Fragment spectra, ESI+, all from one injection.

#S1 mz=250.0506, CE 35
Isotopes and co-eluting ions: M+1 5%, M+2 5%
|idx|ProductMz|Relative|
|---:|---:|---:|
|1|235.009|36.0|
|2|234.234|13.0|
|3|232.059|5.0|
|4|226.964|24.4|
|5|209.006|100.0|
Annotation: Likely inorganic or metal-containing ion. A better scan would help confirm this. Confidence 0.78. Observed at 14.7 min.

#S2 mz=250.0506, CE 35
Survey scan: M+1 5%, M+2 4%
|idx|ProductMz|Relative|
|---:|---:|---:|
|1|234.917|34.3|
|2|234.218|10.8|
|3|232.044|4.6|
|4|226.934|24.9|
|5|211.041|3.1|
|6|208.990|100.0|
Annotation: Likely inorganic or metal-containing ion. A better scan would help confirm this. Confidence 0.78. Observed at 14.7 min.

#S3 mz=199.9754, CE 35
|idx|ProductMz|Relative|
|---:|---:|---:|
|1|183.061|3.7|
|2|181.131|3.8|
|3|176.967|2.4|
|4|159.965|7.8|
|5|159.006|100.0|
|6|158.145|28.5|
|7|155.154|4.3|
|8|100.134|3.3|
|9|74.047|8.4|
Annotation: Likely inorganic or metal-containing ion. A better scan would help confirm this. Confidence 0.78. The spectrum may be mixed. Observed at 14.8 min.

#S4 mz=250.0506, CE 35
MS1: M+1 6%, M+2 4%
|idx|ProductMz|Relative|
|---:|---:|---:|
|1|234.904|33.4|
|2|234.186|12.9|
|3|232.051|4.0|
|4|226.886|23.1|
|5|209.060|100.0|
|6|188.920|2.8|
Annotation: Likely inorganic or metal-containing ion. A better scan would help confirm this. Confidence 0.78. Observed at 14.8 min.

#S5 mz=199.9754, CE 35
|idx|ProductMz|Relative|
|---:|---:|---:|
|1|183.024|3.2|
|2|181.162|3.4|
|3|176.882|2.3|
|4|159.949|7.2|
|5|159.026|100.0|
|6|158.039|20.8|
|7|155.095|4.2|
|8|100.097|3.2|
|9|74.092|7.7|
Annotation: Likely inorganic or metal-containing ion. A better scan would help confirm this. Confidence 0.78. The spectrum may be mixed. Observed at 14.8 min.

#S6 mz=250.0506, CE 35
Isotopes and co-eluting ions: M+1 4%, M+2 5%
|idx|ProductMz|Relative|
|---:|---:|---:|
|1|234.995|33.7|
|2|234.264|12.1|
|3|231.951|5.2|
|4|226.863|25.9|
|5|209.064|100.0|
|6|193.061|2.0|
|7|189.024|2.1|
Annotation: Likely inorganic or metal-containing ion. A better scan would help confirm this. Confidence 0.78. Observed at 14.8 min.

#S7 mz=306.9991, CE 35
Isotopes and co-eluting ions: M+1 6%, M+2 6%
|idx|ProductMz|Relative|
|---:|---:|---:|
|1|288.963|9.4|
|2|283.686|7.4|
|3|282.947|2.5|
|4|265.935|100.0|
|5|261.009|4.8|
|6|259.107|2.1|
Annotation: Likely inorganic or metal-containing ion. Confidence 0.65. Observed at 14.8 min.

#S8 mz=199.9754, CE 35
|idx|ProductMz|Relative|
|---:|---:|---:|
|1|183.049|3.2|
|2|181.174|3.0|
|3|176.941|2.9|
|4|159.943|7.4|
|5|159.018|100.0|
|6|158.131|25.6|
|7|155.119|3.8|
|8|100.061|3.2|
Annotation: Likely inorganic or metal-containing ion. A better scan would help confirm this. Confidence 0.78. The spectrum may be mixed. Observed at 14.8 min.

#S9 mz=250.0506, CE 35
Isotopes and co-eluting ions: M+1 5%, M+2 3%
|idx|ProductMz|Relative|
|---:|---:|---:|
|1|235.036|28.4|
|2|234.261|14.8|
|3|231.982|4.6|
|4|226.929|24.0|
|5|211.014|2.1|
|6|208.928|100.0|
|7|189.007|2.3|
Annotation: Likely inorganic or metal-containing ion. A better scan would help confirm this. Confidence 0.78. Observed at 14.8 min.

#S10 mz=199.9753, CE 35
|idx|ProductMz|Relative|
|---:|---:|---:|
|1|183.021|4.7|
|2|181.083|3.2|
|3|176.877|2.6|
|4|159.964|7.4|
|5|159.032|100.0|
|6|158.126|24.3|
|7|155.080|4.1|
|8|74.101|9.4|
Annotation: Likely inorganic or metal-containing ion. A better scan would help confirm this. Confidence 0.78. The spectrum may be mixed. Observed at 14.9 min.

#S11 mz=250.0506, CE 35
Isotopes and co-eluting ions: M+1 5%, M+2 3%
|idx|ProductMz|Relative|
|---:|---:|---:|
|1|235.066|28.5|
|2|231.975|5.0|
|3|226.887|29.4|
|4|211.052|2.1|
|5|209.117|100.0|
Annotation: Likely inorganic or metal-containing ion. A better scan would help confirm this. Confidence 0.78. Observed at 14.9 min.

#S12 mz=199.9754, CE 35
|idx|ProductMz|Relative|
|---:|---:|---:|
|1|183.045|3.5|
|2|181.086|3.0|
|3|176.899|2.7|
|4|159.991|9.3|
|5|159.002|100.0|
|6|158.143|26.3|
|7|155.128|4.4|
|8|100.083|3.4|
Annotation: Likely inorganic or metal-containing ion. A better scan would help confirm this. Confidence 0.78. The spectrum may be mixed. Observed at 14.9 min.

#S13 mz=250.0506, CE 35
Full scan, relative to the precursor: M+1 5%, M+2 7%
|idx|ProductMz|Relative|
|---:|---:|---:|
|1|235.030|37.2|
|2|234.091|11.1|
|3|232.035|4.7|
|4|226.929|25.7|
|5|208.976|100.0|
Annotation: Likely inorganic or metal-containing ion. Confidence 0.80. Observed at 14.9 min.

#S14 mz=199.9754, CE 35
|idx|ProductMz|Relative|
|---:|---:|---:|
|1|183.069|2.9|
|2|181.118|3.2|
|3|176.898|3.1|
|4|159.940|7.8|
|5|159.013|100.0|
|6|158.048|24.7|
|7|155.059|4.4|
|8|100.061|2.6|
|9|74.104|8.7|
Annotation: Likely inorganic or metal-containing ion. A better scan would help confirm this. Confidence 0.78. The spectrum may be mixed. Observed at 15.0 min.

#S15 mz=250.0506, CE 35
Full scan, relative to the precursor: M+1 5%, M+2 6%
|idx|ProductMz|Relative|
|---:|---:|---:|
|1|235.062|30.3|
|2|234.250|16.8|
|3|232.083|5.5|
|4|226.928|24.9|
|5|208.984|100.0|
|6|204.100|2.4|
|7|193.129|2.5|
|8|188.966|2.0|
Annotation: Likely inorganic or metal-containing ion. A better scan would help confirm this. Confidence 0.78. Observed at 15.0 min.

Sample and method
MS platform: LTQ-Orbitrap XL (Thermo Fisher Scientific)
Run details: blank or medium control
Study: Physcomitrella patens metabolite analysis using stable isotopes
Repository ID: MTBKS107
